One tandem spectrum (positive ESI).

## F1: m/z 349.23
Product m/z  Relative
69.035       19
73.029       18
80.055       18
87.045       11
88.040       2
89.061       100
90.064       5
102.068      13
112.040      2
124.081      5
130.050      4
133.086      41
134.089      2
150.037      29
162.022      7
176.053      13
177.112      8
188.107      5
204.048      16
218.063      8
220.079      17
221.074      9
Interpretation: Fragments with one fitting formula: 89.061 C4H9O2+, 87.045 C4H7O2+, 73.029 C3H5O2+. Commonly read as 89.061 (polyethylene glycol unit), though other structures fit. No formula scored well. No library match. Retention time: 30.5 min.

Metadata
Organism: Streptomyces coelicolor
MS platform: Diones UltiMate 3000
Preparation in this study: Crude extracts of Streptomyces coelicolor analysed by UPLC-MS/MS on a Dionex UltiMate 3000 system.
Dataset: Streptomyces data August 2019
Tags: Streptomyces
MassIVE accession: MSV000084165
